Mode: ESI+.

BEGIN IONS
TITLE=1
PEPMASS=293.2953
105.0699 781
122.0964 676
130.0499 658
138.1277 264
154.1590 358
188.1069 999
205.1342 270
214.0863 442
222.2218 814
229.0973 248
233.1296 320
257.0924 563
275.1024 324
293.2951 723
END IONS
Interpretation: The ion is C19H37N2+. This scan alone may not settle the call. Some main peaks are unassigned, so the spectrum may be mixed. Retention time: 4.9 min.

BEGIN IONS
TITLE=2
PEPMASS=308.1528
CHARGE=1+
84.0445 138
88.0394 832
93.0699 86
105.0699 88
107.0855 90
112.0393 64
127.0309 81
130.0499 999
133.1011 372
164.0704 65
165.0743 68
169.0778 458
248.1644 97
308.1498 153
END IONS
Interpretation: Small ions: 133.1011 C10H13+, 130.0499 C5H8NO3+, 107.0855 C8H11+, 105.0699 C8H9+, 93.0699 C7H9+, 88.0394 C3H6NO2+, 84.0445 C4H6NO+. Formula: undetermined. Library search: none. Retention time: 4.9 min.

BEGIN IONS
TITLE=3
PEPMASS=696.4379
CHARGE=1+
87.0441 179 C4H7O2+
89.0598 999 C4H9O2+ (*CCOCCO)
117.0912 26
131.0703 56 C6H11O3+
133.0859 687 C6H13O3+ (*CCOCCOCCO)
175.0965 35
177.1122 178 C8H17O4+ (*CCOCCOCCOCCO)
221.1385 26
679.4171 26
END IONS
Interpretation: Likely HO-PEG15-OH, OCCOCCOCCOCCOCCOCCOCCOCCOCCOCCOCCOCCOCCOCCOCCO (C30H62O16, [M+NH4]+). (p = 0.89). Retention time: 4.9 min.
Structure candidates for C30H62O16 [M+NH4]+, most likely first: HO-PEG15-OH, OCCOCCOCCOCCOCCOCCOCCOCCOCCOCCOCCOCCOCCOCCOCCO (0.89); not listed (0.11)

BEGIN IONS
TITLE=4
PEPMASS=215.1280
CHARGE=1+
83.0856 46 C6H11+
93.0698 29
95.0854 117 C7H11+
97.0647 174 C6H9O+
111.0803 170 C7H11O+
113.0959 338 C7H13O+
121.0647 22
133.1010 34
137.0960 47 C9H13O+
139.0752 139 C8H11O2+
155.1065 999 C9H15O2+
157.0857 89 C8H13O3+
161.0958 70 C11H13O+
END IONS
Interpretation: Tentatively 8,10-dioxoundecanoic acid, CC(=O)CC(=O)CCCCCCC(=O)O (C11H18O4, [M+H]+). (p = 0.60). Retention time: 4.9 min.
Structure candidates for C11H18O4 [M+H]+, most likely first: 8,10-dioxoundecanoic acid, CC(=O)CC(=O)CCCCCCC(=O)O (0.60); 6,8-dioxononyl acetate, CC(=O)CC(=O)CCCCCOC(C)=O (0.03); not listed (0.37)

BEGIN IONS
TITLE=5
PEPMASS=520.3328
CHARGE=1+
87.0442 999 C4H7O2+
89.0598 252 C4H9O2+ (*CCOCCO)
95.0491 53 C6H7O+
97.0648 24
113.0597 225 C6H9O2+
117.0910 37
131.0703 153 C6H11O3+
133.0859 170 C6H13O3+ (*CCOCCOCCO)
157.0861 47 C8H13O3+
175.0967 68 C8H15O4+
177.1120 38
201.1118 25
219.1230 30
439.2529 30
END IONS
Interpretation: Likely undecaethylene glycol, OCCOCCOCCOCCOCCOCCOCCOCCOCCOCCOCCO (C22H46O12, [M+NH4]+). (p = 0.71). Retention time: 4.9 min.
Structure candidates for C22H46O12 [M+NH4]+, most likely first: undecaethylene glycol, OCCOCCOCCOCCOCCOCCOCCOCCOCCOCCOCCO (0.71); not listed (0.29)

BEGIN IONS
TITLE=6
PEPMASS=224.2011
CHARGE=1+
84.0809 24
86.0601 61 C4H8NO+
88.0758 999 C4H10NO+
100.0757 164 C5H10NO+
124.0755 22
138.1277 480 C9H16N+
154.1226 147 C9H16NO+
156.1383 768 C9H18NO+
164.0691 34
164.1177 25
165.0909 26
206.1189 27
224.2009 848 precursor
END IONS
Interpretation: C14H26NO+; most likely C14H25NO as [M+H]+. No structure assigned. (p = 0.85). Retention time: 5.0 min.

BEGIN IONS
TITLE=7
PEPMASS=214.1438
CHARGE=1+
107.0854 55 C8H11+
133.1010 51 C10H13+
135.1167 158 C10H15+
161.0960 62 C11H13O+
179.1065 278 C11H15O2+
197.1170 999 C11H17O3+
END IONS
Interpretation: Likely Loliolide, CC1(C)CC(O)CC2(C)OC(=O)C=C12 (C11H16O3, [M+NH4]+). (p = 0.77). Retention time: 5.0 min.
Structure candidates for C11H16O3 [M+NH4]+, most likely first: Loliolide, CC1(C)CC(O)CC2(C)OC(=O)C=C12 (0.77); 8-hydroxy-5,5-dimethyl-4-oxatricyclo[5.2.1.02,6]decan-3-one, CC1(C)OC(=O)C2C3CC(O)C(C3)C21 (0.07); not listed (0.16)

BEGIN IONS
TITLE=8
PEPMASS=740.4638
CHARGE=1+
87.0442 162 C4H7O2+
89.0598 999 C4H9O2+ (*CCOCCO)
117.0909 22
131.0703 63 C6H11O3+
133.0859 666 C6H13O3+ (*CCOCCOCCO)
175.0968 44 C8H15O4+
177.1123 167 C8H17O4+ (*CCOCCOCCOCCO)
221.1384 23
END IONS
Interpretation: Likely HO-PEG16-OH, OCCOCCOCCOCCOCCOCCOCCOCCOCCOCCOCCOCCOCCOCCOCCOCCO (C32H66O17, [M+NH4]+). (p = 0.83). Retention time: 5.0 min.
Structure candidates for C32H66O17 [M+NH4]+, most likely first: HO-PEG16-OH, OCCOCCOCCOCCOCCOCCOCCOCCOCCOCCOCCOCCOCCOCCOCCOCCO (0.83); not listed (0.17)

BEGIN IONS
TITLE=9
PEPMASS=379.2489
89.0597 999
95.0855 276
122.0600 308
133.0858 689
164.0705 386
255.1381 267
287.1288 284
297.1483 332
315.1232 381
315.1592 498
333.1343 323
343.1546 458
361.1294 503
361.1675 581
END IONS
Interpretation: Likely calcium adduct ion: CaC16H39N2O5+. (p = 0.50). Retention time: 5.0 min.

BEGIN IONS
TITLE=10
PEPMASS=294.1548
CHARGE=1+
87.0441 999 C4H7O2+
105.0546 428 C4H9O3+
155.0702 439 C8H11O3+
173.0810 420 C8H13O4+
191.0913 311 C8H15O5+
221.0963 80
221.1177 61
234.1119 61
248.1276 97
258.1131 73
262.1066 57
276.1242 191
276.1607 94
276.2307 75
END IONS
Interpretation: Tentatively 3R-[3R-(3R-Hydroxybutyryloxy)-butyryloxy)buteric acid, CC(O)CC(=O)OC(C)CC(=O)OC(C)CC(=O)O or a related isomer (C12H20O7, [M+NH4]+). (p = 0.50). Retention time: 5.0 min.
Structure candidates for C12H20O7 [M+NH4]+, most likely first: 3R-[3R-(3R-Hydroxybutyryloxy)-butyryloxy)buteric acid, CC(O)CC(=O)OC(C)CC(=O)OC(C)CC(=O)O (0.35); not listed (0.65)

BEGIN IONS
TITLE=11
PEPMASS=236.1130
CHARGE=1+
101.0597 71 C5H9O2+
102.0630 52
117.0546 35
119.0855 30
159.0652 999 C7H11O4+
176.0702 93
190.0842 50
190.1213 36
191.1256 37
204.0652 28
204.1016 46
218.0808 56
218.1168 73
218.1546 35
END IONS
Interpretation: Likely triacetin, CC(=O)OCC(COC(C)=O)OC(C)=O (C9H14O6, [M+NH4]+). (p = 0.77). Retention time: 5.0 min.
Structure candidates for C9H14O6 [M+NH4]+, most likely first: triacetin, CC(=O)OCC(COC(C)=O)OC(C)=O (0.77); 1,1-diacetyloxypropan-2-yl acetate, CC(=O)OC(C)C(OC(C)=O)OC(C)=O (0.04); not listed (0.19)

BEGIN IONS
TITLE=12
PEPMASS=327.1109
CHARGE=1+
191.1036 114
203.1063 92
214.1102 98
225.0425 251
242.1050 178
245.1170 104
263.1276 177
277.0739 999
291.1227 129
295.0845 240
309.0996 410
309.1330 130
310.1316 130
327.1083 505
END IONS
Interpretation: Precursor loses H2O to 309.0996, CH4O to 295.0845. Formula: undetermined. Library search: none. Retention time: 5.1 min.

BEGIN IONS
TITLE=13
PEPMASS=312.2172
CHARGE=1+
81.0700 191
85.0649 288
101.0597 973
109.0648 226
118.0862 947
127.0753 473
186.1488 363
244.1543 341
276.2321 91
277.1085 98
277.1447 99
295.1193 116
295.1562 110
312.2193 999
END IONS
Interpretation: Precursor loses C5H8 to 244.1543. Ranked ion formulas (unconfirmed): C17H30NO4+ (69% of fragment height). Assuming C17H30NO4+: fragment formulas: 244.1543 C12H22NO4+, 186.1488 C10H20NO2+, 127.0753 C7H11O2+, 118.0862 C5H12NO2+, 109.0648 C7H9O+, 101.0597 C5H9O2+, 85.0649 C5H9O+, 81.0700 C6H9+. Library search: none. Retention time: 5.1 min.

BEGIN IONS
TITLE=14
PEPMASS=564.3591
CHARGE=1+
87.0441 999 C4H7O2+
89.0597 335 C4H9O2+ (*CCOCCO)
95.0491 65 C6H7O+
113.0596 244 C6H9O2+
117.0909 41 C6H13O2+
131.0702 129 C6H11O3+
133.0858 187 C6H13O3+ (*CCOCCOCCO)
157.0861 49 C8H13O3+
175.0966 52 C8H15O4+
177.1122 50 C8H17O4+ (*CCOCCOCCOCCO)
201.1113 30
219.1226 31
232.1905 23
483.2787 20
END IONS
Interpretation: Likely dodecaethylene glycol, OCCOCCOCCOCCOCCOCCOCCOCCOCCOCCOCCOCCO (C24H50O13, [M+NH4]+). (p = 0.86). Retention time: 5.1 min.
Structure candidates for C24H50O13 [M+NH4]+, most likely first: dodecaethylene glycol, OCCOCCOCCOCCOCCOCCOCCOCCOCCOCCOCCOCCO (0.86); not listed (0.14)

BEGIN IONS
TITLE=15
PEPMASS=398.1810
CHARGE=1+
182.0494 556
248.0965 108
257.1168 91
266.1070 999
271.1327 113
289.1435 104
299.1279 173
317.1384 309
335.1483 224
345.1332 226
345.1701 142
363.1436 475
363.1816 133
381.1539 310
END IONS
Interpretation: C19H28NO8+; most likely C19H24O8 as [M+NH4]+. No structure assigned. Retention time: 5.1 min.

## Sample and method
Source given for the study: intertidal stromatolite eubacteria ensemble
MS platform: Q Exactive
Method: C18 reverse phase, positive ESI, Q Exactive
Site: S9
Material: pool water (dissolved organic matter)
Setting: marine water
Data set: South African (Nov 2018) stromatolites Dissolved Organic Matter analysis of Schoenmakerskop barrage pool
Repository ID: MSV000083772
